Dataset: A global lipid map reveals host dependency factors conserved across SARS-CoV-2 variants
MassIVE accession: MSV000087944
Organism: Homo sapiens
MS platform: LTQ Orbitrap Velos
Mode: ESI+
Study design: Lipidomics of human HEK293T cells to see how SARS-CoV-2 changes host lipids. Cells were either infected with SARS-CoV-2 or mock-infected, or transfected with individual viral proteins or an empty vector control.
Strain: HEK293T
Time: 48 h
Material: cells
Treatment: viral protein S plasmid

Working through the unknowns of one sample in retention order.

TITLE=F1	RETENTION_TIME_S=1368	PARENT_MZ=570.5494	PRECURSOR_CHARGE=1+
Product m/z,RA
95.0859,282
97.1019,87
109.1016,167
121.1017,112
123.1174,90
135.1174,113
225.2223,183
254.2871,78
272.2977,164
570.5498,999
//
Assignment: Low-mass fragments fit 135.1174 C10H15+, 123.1174 C9H15+, 121.1017 C9H13+, 109.1016 C8H13+, 97.1019 C7H13+, 95.0859 C7H11+.

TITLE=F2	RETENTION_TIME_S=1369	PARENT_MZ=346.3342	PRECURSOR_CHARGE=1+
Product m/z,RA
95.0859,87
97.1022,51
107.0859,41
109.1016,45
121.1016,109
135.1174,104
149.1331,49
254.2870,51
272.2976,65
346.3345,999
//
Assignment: Low-mass fragments fit 135.1174 C10H15+, 121.1016 C9H13+, 109.1016 C8H13+, 107.0859 C8H11+, 95.0859 C7H11+.

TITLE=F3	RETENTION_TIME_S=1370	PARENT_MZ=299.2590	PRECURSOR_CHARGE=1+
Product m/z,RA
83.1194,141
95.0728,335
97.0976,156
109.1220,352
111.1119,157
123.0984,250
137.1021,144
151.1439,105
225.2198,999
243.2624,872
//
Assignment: Ion formula probably C18H35O3+. This scan alone may not settle the call. Much of the strong signal is not assigned to this ion.

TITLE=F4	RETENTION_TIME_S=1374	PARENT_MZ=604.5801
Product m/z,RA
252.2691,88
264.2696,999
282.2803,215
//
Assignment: Formula candidates: C41H75NNa+ 0.24; C38H74N3O2+ 0.10.

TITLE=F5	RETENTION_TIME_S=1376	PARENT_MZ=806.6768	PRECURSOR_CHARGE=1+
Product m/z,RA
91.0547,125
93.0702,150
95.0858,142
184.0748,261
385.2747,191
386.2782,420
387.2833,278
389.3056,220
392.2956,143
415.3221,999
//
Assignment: Low-mass fragments fit 95.0858 C7H11+, 93.0702 C7H9+, 91.0547 C7H7+.

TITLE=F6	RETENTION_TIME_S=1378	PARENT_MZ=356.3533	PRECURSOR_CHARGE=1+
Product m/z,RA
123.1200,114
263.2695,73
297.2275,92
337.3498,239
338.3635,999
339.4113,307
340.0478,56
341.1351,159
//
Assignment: Ion formula probably C22H46NO2+. Much of the strong signal is not assigned to this ion.

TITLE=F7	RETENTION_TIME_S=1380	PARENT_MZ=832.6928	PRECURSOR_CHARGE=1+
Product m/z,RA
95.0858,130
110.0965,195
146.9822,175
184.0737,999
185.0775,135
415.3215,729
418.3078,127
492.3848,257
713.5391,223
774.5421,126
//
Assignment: Low-mass fragments fit 110.0965 C7H12N+, 95.0858 C7H11+.

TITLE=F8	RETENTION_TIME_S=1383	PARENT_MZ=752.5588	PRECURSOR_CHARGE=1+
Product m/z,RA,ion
95.0859,156,C7H11+
120.9666,774,
145.9984,143,C2H6NNaO3P+
164.0090,999,C2H8NNaO4P+
184.0740,149,
279.2694,500,C19H35O+
469.2708,331,C23H43NaO6P+
589.5579,276,C39H73O3+ loss of C2H7NNaO4P
611.5396,231,C39H72NaO3+ loss of C2H8NO4P
709.5170,646,C39H75NaO7P+ loss of C2H5N
//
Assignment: Ion formula probably C41H80NNaO7P+. Likely class: Glycerophospholipids. This scan alone may not settle the call.

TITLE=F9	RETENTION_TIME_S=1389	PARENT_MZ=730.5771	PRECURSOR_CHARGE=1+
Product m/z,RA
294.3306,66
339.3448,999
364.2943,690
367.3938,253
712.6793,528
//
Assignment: Ion formula C41H81NO7P+; adduct and structure open. This scan alone may not settle the call. Much of the strong signal is not assigned to this ion.

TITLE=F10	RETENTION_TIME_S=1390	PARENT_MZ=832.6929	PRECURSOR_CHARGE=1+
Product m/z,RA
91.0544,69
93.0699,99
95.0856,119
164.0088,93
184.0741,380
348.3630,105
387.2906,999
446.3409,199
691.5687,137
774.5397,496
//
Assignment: Low-mass fragments fit 95.0856 C7H11+, 93.0699 C7H9+, 91.0544 C7H7+.

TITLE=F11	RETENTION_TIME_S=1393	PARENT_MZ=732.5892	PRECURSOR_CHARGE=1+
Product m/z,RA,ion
184.0741,373,C5H15NO4P+
294.3159,95,C20H40N+
295.3201,102,
339.2907,558,C21H39O3+
340.2941,999,
341.2970,558,
368.3254,180,
369.3296,111,
393.2976,140,
591.5729,416,C39H75O3+ loss of C2H8NO4P
//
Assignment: Ion formula probably C41H83NO7P+. Likely class: Glycerophospholipids.

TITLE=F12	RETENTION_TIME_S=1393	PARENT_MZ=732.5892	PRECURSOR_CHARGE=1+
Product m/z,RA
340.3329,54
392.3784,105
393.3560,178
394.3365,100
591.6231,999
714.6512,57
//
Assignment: Ion formula probably C41H83NO7P+. This scan alone may not settle the call.

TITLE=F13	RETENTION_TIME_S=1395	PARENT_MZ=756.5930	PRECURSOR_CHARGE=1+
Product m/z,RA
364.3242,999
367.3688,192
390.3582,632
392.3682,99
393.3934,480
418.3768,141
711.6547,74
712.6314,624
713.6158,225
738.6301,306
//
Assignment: Ion formula probably C43H83NO7P+. This scan alone may not settle the call.

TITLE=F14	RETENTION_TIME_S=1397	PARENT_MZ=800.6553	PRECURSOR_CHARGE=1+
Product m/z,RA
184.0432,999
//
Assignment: Ion formula probably C46H91NO7P+. This scan alone may not settle the call.

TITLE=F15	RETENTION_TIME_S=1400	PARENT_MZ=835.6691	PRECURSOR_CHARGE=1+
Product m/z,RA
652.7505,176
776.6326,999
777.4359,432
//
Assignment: Likely the lipid SM 42:2;O2 (C47H93N2O6P, [M+Na]+). This scan alone may not settle the call.

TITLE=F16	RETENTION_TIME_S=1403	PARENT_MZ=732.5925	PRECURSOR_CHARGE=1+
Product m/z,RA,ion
99.1171,61,C7H15+
184.0741,999,C5H15NO4P+
265.2538,52,C18H33O+
308.2956,106,C20H38NO+
339.2911,81,C21H39O3+
340.2944,96,
341.2967,74,
368.3242,78,
369.3274,50,
591.5739,887,C39H75O3+ loss of C2H8NO4P
//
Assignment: Ion formula probably C41H83NO7P+. Likely class: Glycerophospholipids.

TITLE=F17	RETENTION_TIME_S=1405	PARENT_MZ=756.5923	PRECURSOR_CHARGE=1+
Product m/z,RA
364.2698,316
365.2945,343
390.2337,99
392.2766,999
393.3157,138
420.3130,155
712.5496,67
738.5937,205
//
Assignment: Ion formula probably C43H83NO7P+. This scan alone may not settle the call.

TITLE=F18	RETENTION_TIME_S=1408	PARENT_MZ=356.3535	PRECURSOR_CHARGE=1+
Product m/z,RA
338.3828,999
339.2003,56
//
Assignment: Ion formula C22H46NO2+; adduct and structure open. Much of the strong signal is not assigned to this ion.

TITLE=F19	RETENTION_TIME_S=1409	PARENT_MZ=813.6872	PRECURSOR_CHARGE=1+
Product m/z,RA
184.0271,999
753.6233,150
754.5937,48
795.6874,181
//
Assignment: Ion formula probably C47H94N2O6P+. This scan alone may not settle the call.

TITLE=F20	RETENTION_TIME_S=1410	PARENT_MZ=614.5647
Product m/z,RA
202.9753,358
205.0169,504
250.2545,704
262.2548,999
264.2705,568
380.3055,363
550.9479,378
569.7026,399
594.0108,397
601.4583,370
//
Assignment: Ion formula probably C37H74NO5+. The selected precursor is its M+2 isotope peak.

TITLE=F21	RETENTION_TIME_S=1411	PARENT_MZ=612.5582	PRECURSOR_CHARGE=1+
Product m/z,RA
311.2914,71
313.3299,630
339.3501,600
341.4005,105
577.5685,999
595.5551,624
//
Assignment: Ion formula C37H74NO5+; adduct and structure open. This scan alone may not settle the call. Much of the strong signal is not assigned to this ion.

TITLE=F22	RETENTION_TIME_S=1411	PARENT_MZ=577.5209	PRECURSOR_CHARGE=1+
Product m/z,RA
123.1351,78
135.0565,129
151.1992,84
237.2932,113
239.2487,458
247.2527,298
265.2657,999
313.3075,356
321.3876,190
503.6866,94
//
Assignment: Ion formula C37H69O4+; adduct and structure open. This scan alone may not settle the call. Much of the strong signal is not assigned to this ion.

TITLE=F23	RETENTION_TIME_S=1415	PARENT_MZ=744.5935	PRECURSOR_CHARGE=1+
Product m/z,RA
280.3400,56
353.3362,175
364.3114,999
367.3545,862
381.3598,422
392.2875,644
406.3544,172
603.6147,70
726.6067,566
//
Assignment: Ion formula probably C42H83NO7P+. This scan alone may not settle the call.

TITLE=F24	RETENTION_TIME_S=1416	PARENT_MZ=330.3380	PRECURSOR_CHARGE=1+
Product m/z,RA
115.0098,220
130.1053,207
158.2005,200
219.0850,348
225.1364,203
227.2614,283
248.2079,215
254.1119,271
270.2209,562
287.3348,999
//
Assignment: Ion formula probably C20H44NO2+. Much of the strong signal is not assigned to this ion.

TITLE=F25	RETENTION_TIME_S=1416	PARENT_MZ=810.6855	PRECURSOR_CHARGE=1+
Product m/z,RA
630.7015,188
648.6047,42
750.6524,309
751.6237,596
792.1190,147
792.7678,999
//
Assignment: Ion formula probably C48H92NO8+. This scan alone may not settle the call. Much of the strong signal is not assigned to this ion.

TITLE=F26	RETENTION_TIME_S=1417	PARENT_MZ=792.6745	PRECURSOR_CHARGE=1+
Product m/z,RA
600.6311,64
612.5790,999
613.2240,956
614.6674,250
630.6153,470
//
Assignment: Ion formula C48H90NO7+; adduct and structure open. This scan alone may not settle the call.

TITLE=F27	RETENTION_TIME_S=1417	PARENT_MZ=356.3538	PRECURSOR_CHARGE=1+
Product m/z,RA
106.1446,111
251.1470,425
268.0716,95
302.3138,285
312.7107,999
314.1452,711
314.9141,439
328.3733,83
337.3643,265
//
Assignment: Ion formula probably C22H46NO2+. Much of the strong signal is not assigned to this ion.

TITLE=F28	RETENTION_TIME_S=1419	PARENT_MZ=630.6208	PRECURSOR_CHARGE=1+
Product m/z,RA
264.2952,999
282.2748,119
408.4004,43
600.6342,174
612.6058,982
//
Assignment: Ion formula C42H80NO2+; adduct and structure open. This scan alone may not settle the call. Much of the strong signal is not assigned to this ion.

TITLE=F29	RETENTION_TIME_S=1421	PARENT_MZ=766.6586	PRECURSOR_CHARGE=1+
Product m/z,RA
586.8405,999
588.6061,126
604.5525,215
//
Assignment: Ion formula C46H88NO7+; adduct and structure open. This scan alone may not settle the call. Much of the strong signal is not assigned to this ion.

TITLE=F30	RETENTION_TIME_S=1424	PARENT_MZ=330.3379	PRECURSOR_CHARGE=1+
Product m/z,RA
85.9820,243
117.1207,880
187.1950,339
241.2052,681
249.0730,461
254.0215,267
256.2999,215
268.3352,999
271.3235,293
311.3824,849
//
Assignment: Ion formula probably C20H44NO2+. Much of the strong signal is not assigned to this ion.

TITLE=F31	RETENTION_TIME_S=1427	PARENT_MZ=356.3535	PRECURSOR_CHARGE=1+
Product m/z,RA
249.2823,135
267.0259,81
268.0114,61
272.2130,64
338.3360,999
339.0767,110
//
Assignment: Ion formula probably C22H46NO2+. Much of the strong signal is not assigned to this ion.

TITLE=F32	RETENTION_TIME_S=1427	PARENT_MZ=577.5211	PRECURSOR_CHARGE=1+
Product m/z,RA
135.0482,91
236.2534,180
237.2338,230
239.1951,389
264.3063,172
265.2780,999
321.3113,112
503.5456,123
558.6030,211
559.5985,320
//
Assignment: Ion formula C37H69O4+; adduct and structure open. This scan alone may not settle the call. Much of the strong signal is not assigned to this ion.

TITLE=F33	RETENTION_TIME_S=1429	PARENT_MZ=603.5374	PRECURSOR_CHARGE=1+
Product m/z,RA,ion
95.0859,381,C7H11+
97.1015,243,C7H13+
109.1016,240,C8H13+
121.1016,242,C9H13+
135.1174,260,C10H15+
262.2540,999,
263.2573,435,
265.2534,231,C18H33O+
280.2645,226,
603.5365,489,precursor
//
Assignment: Ion formula C39H71O4+; adduct and structure open. Likely class: Glycerolipids. This scan alone may not settle the call.

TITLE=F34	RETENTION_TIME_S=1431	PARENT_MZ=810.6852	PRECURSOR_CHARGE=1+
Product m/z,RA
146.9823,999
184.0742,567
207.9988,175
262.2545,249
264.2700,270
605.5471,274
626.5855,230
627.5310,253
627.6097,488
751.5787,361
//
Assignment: No annotation.
